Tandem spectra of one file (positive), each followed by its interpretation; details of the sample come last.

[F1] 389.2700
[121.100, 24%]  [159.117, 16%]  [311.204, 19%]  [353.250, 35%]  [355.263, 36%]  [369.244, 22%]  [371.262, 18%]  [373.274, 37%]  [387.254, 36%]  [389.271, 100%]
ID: Tentative composition C24H37O4+. RT = 355 s

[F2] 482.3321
[162.111, 32%]  [337.266, 24%]  [428.297, 86%]  [429.297, 34%]  [446.312, 56%](C27H44NO2S+)  [447.326, 27%]  [464.248, 29%]  [464.330, 32%]  [480.280, 26%]  [482.332, 100%](C27H48NO4S+ (precursor))
ID: Tentatively CSCCNC(=O)CCC(C)C1CCC2C3C(O)CC4CC(O)CCC4(C)C3CC(O)C12C or a related isomer (C27H47NO4S, [M+H]+). Class: Steroids and steroid derivatives. This scan alone may not settle the call. RT = 357 s.
Chance of each structure for C27H47NO4S [M+H]+: CSCCNC(=O)CCC(C)C1CCC2C3C(O)CC4CC(O)CCC4(C)C3CC(O)C12C (37%); CSCCNC(=O)CCC(C)C1CCC2C3C(O)C(O)C4CC(O)CCC4(C)C3CCC12C (11%); not listed (52%)

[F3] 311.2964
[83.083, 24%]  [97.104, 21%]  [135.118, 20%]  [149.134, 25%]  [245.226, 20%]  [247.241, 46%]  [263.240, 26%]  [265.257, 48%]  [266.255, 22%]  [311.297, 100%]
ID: Neutral losses: C2H6O to 265.257. RT = 358 s

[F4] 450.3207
[119.086, 11%](C9H11+)  [133.068, 12%]  [149.133, 11%](C11H17+)  [323.258, 11%](C20H35O3+)  [413.275, 13%]  [414.223, 12%]  [414.301, 100%](C26H40NO3+)  [415.310, 26%]  [432.314, 33%](C26H42NO4+)  [450.327, 12%](C26H44NO5+ (precursor))
ID: Likely formula C26H43NO5 ([M+H]+, ion C26H44NO5+). Class: Steroids and steroid derivatives. RT = 358 s.
Chance of each structure for C26H43NO5 [M+H]+: glycodeoxycholic acid, CC(CCC(=O)NCC(=O)O)C1CCC2C3CCC4CC(O)CCC4(C)C3CC(O)C12C (26%); Glycohyodeoxycholic acid, CC(CCC(=O)NCC(=O)O)C1CCC2C3CC(O)C4CC(O)CCC4(C)C3CCC12C (6%); CC(CCC(=O)NCC(=O)O)C1CCC2C3C(O)CC4C(O)CCCC4(C)C3CCC12C (4%); not listed (64%)

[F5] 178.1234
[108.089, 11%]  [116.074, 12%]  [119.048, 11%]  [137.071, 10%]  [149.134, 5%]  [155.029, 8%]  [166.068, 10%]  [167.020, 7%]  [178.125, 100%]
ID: Composition C11H16NO+; not identified further. This scan alone may not settle the call. RT = 361 s

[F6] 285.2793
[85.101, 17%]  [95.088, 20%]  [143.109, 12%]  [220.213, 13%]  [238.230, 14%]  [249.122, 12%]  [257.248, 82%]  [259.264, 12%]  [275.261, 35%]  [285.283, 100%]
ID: Tentatively ethyl hexadecanoate, CCCCCCCCCCCCCCCC(=O)OCC or a related isomer (C18H36O2, [M+H]+). RT = 368 s

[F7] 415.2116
[119.087, 100%](C9H11+)  [120.092, 13%]  [133.099, 14%]  [145.101, 21%](C11H13+)  [147.119, 19%](C11H15+)  [157.102, 11%](C12H13+)  [159.116, 13%]  [324.217, 11%]  [357.280, 54%]  [358.293, 14%]
ID: Tentative composition C24H31O6+. RT = 368 s.
Chance of each structure for C24H30O6 [M+H]+: Dimethyldibenzylidene sorbitol, Cc1ccc(C2OC3COC(c4ccc(C)c(C)c4)OC3C(C(O)CO)O2)cc1C (14%); not listed (86%)

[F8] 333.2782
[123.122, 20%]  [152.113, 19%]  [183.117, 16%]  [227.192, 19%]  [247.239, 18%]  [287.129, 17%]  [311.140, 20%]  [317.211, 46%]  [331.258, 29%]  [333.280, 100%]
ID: Tentative composition C20H38NaO2+. Another ion of the same compound would help confirm this. Some main peaks are unassigned, so the spectrum may be mixed. RT = 369 s

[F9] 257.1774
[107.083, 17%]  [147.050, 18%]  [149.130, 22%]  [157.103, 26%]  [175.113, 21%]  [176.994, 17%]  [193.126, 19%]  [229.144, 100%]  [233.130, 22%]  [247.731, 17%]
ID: Tentative composition C14H25O4+. This scan alone may not settle the call. RT = 370 s

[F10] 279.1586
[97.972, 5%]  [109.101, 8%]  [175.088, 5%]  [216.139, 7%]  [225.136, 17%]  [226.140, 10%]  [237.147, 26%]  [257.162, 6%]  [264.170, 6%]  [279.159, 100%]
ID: Neutral losses: C2H2O to 237.147. RT = 371 s

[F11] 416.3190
[119.088, 9%](C9H11+)  [135.120, 9%]  [221.152, 7%]  [223.171, 8%](C14H23O2+)  [339.272, 13%](C24H35O+)  [340.275, 7%]  [357.280, 100%](C24H37O2+)  [358.282, 28%]  [375.291, 17%](C24H39O3+)  [414.339, 7%]
ID: Tentative composition C26H42NO3+. This scan alone may not settle the call. RT = 371 s

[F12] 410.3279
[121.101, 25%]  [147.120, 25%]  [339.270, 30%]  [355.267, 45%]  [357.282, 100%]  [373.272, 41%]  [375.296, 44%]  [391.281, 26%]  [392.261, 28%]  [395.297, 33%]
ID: Composition C24H44NO4+; not identified further. RT = 373 s

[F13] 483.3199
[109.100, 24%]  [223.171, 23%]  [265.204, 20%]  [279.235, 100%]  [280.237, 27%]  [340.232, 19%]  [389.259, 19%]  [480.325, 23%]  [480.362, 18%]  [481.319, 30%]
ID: Unassigned. RT = 374 s

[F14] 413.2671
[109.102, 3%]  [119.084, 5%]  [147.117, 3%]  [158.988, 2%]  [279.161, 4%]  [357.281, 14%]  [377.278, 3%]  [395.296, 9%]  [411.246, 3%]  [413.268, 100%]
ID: Tentative composition C24H38NaO4+. RT = 374 s

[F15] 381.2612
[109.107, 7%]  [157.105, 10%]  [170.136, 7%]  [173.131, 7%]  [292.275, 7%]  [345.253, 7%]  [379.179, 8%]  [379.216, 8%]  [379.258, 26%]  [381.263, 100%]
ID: Tentative composition C22H37O5+. This scan alone may not settle the call. RT = 381 s

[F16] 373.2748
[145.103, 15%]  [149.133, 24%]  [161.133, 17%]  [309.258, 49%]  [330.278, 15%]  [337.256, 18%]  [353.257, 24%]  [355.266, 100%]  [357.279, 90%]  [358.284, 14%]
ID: Composition C24H37O3+; not identified further. RT = 383 s

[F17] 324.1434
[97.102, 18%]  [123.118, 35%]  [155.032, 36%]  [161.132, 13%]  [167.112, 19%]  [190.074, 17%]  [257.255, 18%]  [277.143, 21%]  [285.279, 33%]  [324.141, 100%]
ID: By mass alone: 123.118 C9H15+, 97.102 C7H13+. RT = 386 s

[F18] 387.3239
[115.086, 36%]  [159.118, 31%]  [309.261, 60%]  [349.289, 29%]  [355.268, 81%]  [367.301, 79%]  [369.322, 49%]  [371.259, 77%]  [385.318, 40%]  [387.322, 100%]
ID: Composition C21H43N2O4+; not identified further. This scan alone may not settle the call. Some main peaks are unassigned, so the spectrum may be mixed. RT = 386 s

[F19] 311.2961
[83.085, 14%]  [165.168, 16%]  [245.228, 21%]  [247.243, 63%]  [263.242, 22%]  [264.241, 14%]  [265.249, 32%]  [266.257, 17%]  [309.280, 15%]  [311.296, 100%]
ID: Likely formula C20H38O2 ([M+H]+, ion C20H39O2+). RT = 390 s

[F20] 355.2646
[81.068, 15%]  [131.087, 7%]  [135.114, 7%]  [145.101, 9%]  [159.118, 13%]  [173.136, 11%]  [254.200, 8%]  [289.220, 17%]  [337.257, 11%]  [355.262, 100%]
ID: Neutral losses: H2O to 337.257. By mass alone: 159.118 C12H15+. RT = 390 s

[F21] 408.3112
[95.085, 15%](C7H11+)  [145.105, 15%]  [247.174, 15%]  [355.263, 100%](C24H35O2+)  [372.254, 15%]  [373.276, 95%](C24H37O3+)  [374.282, 24%]  [391.286, 15%](C24H39O4+)  [406.266, 37%]  [408.310, 37%](C24H42NO4+ (precursor))
ID: Tentative composition C24H42NO4+. Class: Steroids and steroid derivatives. RT = 390 s.
Chance of each structure for C24H38O4 [M+NH4]+: 3a,7k-chenodeoxy-cholic-acid, CC(CCC(=O)O)C1CCC2C3C(=O)CC4CC(O)CCC4(C)C3CCC12C (10%); CC(CCC(=O)O)C1CCC2C3CC(=O)C4CC(O)CCC4(C)C3CCC12C (4%); 12-Ketolithocholic acid, CC(CCC(=O)O)C1CCC2C3CCC4CC(O)CCC4(C)C3CC(=O)C12C (3%); not listed (83%)

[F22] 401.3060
[133.102, 14%](C10H13+)  [145.102, 13%](C11H13+)  [159.117, 19%](C12H15+)  [161.133, 23%](C12H17+)  [199.153, 16%]  [337.258, 23%](C24H33O+)  [355.262, 17%](C24H35O2+)  [383.296, 100%](C26H39O2+)  [384.297, 22%]  [401.307, 39%](C26H41O3+ (precursor))
ID: Tentatively CCOC(=O)CCC(C)C1CCC2C3C(O)C(O)C4CC(O)CCC4(C)C3CCC12C or a related isomer (C26H44O5, [M+H-2H2O]+). RT = 391 s.
Chance of each structure for C26H44O5 [M+H-2H2O]+: CCOC(=O)CCC(C)C1CCC2C3C(O)C(O)C4CC(O)CCC4(C)C3CCC12C (40%); not listed (60%)

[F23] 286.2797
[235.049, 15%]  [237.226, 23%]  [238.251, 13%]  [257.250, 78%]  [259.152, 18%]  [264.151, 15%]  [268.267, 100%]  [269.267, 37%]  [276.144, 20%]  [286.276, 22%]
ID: Unassigned. RT = 395 s

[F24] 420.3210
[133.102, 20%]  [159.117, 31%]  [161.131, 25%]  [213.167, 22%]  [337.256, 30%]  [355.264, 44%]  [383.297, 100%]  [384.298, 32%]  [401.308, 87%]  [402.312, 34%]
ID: Tentative composition C26H43O4+. The selected precursor is its M+1 isotope peak. RT = 396 s

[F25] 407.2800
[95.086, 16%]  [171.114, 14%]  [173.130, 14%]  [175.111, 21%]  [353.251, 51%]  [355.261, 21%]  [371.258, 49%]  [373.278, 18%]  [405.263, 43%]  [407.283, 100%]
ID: Tentative composition C24H39O5+. RT = 397 s

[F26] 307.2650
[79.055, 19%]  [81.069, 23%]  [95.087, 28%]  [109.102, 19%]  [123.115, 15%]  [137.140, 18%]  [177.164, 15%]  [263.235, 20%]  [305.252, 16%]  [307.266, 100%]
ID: Composition C20H35O2+; not identified further. RT = 400 s

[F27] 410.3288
[175.150, 4%](C13H19+)  [235.172, 4%]  [275.202, 4%]  [339.270, 7%](C24H35O+)  [355.265, 4%]  [357.281, 100%](C24H37O2+)  [358.283, 22%]  [375.292, 13%](C24H39O3+)  [394.269, 4%]  [410.327, 8%](C24H44NO4+ (precursor))
ID: Likely ChenoDeoxyCholic acid, CC(CCC(=O)O)C1CCC2C3C(O)CC4CC(O)CCC4(C)C3CCC12C or a close isomer (C24H40O4, [M+NH4]+). Class: Steroids and steroid derivatives. RT = 405 s.
Chance of each structure for C24H40O4 [M+NH4]+: Deoxycholic acid, CC(CCC(=O)O)C1CCC2C3CCC4CC(O)CCC4(C)C3CC(O)C12C (30%); ChenoDeoxyCholic acid, CC(CCC(=O)O)C1CCC2C3C(O)CC4CC(O)CCC4(C)C3CCC12C (9%); Hyodeoxycholic acid, CC(CCC(=O)O)C1CCC2C3CC(O)C4CC(O)CCC4(C)C3CCC12C (9%); CC(CCC(=O)O)C1CCC2C3CCC4CC(O)CCC4(C)C3C(O)CC12C (5%); not listed (47%)

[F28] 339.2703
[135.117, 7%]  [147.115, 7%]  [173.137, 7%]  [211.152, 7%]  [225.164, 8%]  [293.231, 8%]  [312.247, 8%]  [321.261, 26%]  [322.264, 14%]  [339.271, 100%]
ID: Tentative composition C24H35O+. This scan alone may not settle the call. RT = 408 s

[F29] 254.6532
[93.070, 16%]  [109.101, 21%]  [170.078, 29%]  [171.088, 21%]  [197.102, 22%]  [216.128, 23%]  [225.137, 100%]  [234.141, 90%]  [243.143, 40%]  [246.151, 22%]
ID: Unknown. RT = 413 s

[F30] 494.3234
[125.002, 7%](C2H6O4P+)  [161.136, 5%]  [184.075, 100%]  [357.280, 19%]  [358.284, 8%]  [359.293, 4%]  [468.267, 4%]  [491.284, 4%]  [492.348, 7%]  [494.328, 48%](C24H49NO7P+ (precursor))
ID: Tentatively the lipid LPC 16:1 (C24H48NO7P, [M+H]+). RT = 413 s

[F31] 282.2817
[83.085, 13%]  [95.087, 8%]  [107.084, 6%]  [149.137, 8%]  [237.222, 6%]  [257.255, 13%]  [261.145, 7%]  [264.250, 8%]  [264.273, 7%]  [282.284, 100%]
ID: Tentative composition C18H36NO+. RT = 422 s

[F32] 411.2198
[121.105, 9%]  [133.102, 9%](C10H13+)  [173.138, 12%](C10H21S+)  [237.175, 9%]  [329.245, 100%](C20H34NaO2+)  [330.250, 22%]  [347.261, 30%](C20H36NaO3+)  [357.277, 13%]  [392.294, 18%]  [409.315, 10%]
ID: Likely formula C20H36O5S ([M+Na]+, ion C20H36NaO5S+). This scan alone may not settle the call. RT = 422 s

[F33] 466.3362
[321.262, 15%]  [325.274, 68%](C20H37O3+)  [339.270, 34%]  [381.232, 20%]  [430.317, 100%](C27H44NOS+)  [431.321, 39%]  [448.321, 65%]  [449.329, 18%]  [464.367, 20%]  [466.334, 51%](C27H48NO3S+ (precursor))
ID: Tentative composition C27H48NO3S+. This scan alone may not settle the call. RT = 423 s.
Chance of each structure for C27H47NO3S [M+H]+: CSCCNC(=O)CCC(C)C1CCC2C3CCC4CC(O)CCC4(C)C3CC(O)C12C (14%); CSCCNC(=O)CCC(C)C1CCC2C3C(O)CC4CC(O)CCC4(C)C3CCC12C (4%); not listed (82%)

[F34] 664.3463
[188.096, 36%]  [337.277, 34%](C21H37O3+)  [339.290, 15%](C21H39O3+)  [361.277, 69%](C23H37O3+)  [362.279, 25%]  [580.310, 39%]  [581.317, 14%](C27H50O11P+)  [628.322, 25%](C31H51NO10P+)  [646.334, 18%](C31H53NO11P+)  [664.349, 100%](C31H55NO12P+ (precursor))
ID: Tentative composition C31H55NO12P+. RT = 424 s.
Chance of each structure for C31H54NO12P [M+H]+: CCCCCC=CCC=CCC=CCC=CCCCC(=O)OCC(O)COP(=O)(O)OCCNCC1(O)OCC(O)C(O)C1O (in silico) (7%); CCCCCC=CCC=CCC=CCC=CCCCC(=O)OC(CO)COP(=O)(O)OCCNCC1(O)OCC(O)C(O)C1O (in silico) (5%); not listed (88%)

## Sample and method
Source: Mus musculus
MS platform: maXis
Preparation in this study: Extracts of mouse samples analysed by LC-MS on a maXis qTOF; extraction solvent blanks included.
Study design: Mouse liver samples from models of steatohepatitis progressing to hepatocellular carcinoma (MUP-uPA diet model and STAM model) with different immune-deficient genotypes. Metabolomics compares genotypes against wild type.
This injection: model: MUP-uPA; genotype: Cd8a knockout
Dataset: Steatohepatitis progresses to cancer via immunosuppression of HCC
Tags: HCC, NAFLD, NASH
